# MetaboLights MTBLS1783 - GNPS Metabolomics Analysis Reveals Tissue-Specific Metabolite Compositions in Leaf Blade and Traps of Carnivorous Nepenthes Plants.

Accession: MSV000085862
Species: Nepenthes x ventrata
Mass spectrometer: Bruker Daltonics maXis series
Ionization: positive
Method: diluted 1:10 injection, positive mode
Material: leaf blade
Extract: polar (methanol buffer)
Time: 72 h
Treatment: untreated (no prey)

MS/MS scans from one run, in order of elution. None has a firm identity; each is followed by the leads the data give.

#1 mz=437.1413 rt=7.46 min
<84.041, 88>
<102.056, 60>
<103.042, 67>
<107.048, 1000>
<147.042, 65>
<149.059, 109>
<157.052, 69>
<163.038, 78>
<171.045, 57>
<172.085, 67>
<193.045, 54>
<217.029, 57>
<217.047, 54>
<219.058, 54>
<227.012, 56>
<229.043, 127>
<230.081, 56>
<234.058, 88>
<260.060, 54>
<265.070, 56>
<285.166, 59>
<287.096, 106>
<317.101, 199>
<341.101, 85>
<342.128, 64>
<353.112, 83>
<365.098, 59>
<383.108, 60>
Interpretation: C21H25O10+; most likely C21H24O10 as [M+H]+. No structure assigned. Class: Flavonoids. Estimated probability 0.78.
Ranked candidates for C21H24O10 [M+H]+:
Nothofagin, O=C(CCc1ccc(O)cc1)c1c(O)cc(O)c(C2OC(CO)C(O)C(O)C2O)c1O 7%
Phloridzin, O=C(CCc1ccc(O)cc1)c1c(O)cc(O)cc1OC1OC(CO)C(O)C(O)C1O 6%
other 87%
Fragment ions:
107.048 C7H7O+
149.059 C9H9O2+
163.038 C9H7O3+
265.070 C13H13O6+
287.096 C9H19O10+
317.101 C17H17O6+
341.101 C19H17O6+ (C2H8O4 lost)

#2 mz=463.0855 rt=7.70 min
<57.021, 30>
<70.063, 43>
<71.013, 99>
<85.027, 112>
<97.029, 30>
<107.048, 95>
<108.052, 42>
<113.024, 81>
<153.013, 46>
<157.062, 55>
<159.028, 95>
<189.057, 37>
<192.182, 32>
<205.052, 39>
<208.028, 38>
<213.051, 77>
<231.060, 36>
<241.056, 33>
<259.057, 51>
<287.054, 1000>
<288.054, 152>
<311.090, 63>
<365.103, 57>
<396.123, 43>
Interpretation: C21H19O12+; most likely C21H18O12 as [M+H]+. No structure assigned. Estimated probability 0.75.
Ranked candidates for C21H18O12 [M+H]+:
Scutellarein-7-glucuronide, O=C(O)C1OC(Oc2cc3oc(-c4ccc(O)cc4)cc(=O)c3c(O)c2O)C(O)C(O)C1O 5%
O=C(O)C1OC(Oc2c(-c3ccc(O)c(O)c3)oc3cccc(O)c3c2=O)C(O)C(O)C1O 4%
Kaempferol 3-glucuronide, O=C(O)C1OC(Oc2c(-c3ccc(O)cc3)oc3cc(O)cc(O)c3c2=O)C(O)C(O)C1O 4%
other 87%
Fragment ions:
71.013 C3H3O2+
85.027 C4H5O2+
107.048 C7H7O+
113.024 C5H5O3+
159.028 C6H7O5+
287.054 C15H11O6+
311.090 C18H15O5+

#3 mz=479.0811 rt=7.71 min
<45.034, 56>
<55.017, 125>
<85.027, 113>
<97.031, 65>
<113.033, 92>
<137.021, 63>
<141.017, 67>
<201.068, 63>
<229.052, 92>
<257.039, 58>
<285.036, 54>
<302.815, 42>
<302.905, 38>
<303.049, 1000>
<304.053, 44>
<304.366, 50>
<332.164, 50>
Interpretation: [M+H]+ of C21H18O13; a weak lead is O=C(O)C1OC(Oc2cc(O)c3c(=O)cc(-c4ccc(O)c(O)c4)oc3c2O)C(O)C(O)C1O or something close to it. Class: Flavonoids. Estimated probability 0.52.
Fragment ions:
45.034 C2H5O+
55.017 C3H3O+
85.027 C4H5O2+
141.017 C6H5O4+
201.068 C16H9+
285.036 C15H9O6+
303.049 C15H11O7+

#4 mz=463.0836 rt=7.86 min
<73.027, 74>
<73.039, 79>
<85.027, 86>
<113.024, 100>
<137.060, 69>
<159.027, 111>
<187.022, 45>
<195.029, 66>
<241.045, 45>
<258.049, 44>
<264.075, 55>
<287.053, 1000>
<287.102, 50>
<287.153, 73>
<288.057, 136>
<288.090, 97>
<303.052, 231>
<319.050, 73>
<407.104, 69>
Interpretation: C21H19O12+; most likely C21H18O12 as [M+H]+. No structure assigned. A better scan would help confirm this. Estimated probability 0.83.
Ranked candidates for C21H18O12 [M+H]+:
Scutellarein-7-glucuronide, O=C(O)C1OC(Oc2cc3oc(-c4ccc(O)cc4)cc(=O)c3c(O)c2O)C(O)C(O)C1O 9%
Kaempferol 3-glucuronide, O=C(O)C1OC(Oc2c(-c3ccc(O)cc3)oc3cc(O)cc(O)c3c2=O)C(O)C(O)C1O 4%
other 87%
Fragment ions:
85.027 C4H5O2+
113.024 C5H5O3+
137.060 C8H9O2+
159.027 C6H7O5+
187.022 C7H7O6+
195.029 C9H7O5+
287.053 C15H11O6+

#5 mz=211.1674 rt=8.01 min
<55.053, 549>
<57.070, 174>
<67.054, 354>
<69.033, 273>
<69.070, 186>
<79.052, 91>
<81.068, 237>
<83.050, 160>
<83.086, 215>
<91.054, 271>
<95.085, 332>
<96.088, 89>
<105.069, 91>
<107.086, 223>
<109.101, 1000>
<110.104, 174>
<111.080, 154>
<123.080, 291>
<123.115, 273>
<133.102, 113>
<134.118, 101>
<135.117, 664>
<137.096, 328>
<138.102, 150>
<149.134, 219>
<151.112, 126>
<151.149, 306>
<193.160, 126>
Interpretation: C13H23O2+; most likely C13H22O2 as [M+H]+. No structure assigned. Estimated probability 0.79.
Fragment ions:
55.053 C4H7+
57.070 C4H9+
67.054 C5H7+
69.033 C4H5O+
69.070 C5H9+
81.068 C6H9+
83.086 C6H11+
91.054 C7H7+
95.085 C7H11+
105.069 C8H9+
107.086 C8H11+
109.101 C8H13+
111.080 C7H11O+
123.080 C8H11O+ (C5H12O lost)
133.102 C10H13+ (C3H10O2 lost)
135.117 C10H15+ (C3H8O2 lost)
137.096 C9H13O+ (C4H10O lost)
151.112 C10H15O+ (C3H8O lost)
151.149 C11H19+ (C2H4O2 lost)

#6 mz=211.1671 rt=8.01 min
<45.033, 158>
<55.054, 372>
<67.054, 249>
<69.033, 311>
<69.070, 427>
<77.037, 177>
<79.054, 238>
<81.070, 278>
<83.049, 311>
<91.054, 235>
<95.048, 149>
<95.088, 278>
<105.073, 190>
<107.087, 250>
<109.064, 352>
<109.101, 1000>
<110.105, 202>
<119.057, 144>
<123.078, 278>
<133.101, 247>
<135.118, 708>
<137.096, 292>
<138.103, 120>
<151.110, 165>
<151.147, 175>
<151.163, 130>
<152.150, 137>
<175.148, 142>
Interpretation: Tentative composition C13H23O2+. Estimated probability 0.63.
Fragment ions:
45.033 C2H5O+
55.054 C4H7+
67.054 C5H7+
69.033 C4H5O+
69.070 C5H9+
79.054 C6H7+
81.070 C6H9+
83.049 C5H7O+
91.054 C7H7+
95.048 C6H7O+
107.087 C8H11+
109.064 C7H9O+
109.101 C8H13+
133.101 C10H13+ (C3H10O2 lost)
137.096 C9H13O+ (C4H10O lost)
151.147 C11H19+ (C2H4O2 lost)
175.148 C13H19+ (2 H2O lost)

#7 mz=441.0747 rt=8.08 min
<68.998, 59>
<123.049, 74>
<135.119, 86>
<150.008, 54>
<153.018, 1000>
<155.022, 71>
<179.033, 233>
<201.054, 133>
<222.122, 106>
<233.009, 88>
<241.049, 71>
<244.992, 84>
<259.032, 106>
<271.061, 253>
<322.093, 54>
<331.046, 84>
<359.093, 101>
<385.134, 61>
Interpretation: Tentative formulas, best first: C13H23N4O7P2S+ 0.11. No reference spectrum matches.

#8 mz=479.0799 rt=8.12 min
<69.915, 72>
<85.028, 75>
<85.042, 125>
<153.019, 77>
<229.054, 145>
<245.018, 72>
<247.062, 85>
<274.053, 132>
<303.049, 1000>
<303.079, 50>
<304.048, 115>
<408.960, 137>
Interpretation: [M+H]+ of C21H18O13; a weak lead is O=C(O)C1OC(Oc2cc(O)c3c(=O)cc(-c4ccc(O)c(O)c4)oc3c2O)C(O)C(O)C1O or something close to it. Class: Flavonoids. Estimated probability 0.52.
Fragment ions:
85.028 C4H5O2+
153.019 C7H5O4+
303.049 C15H11O7+
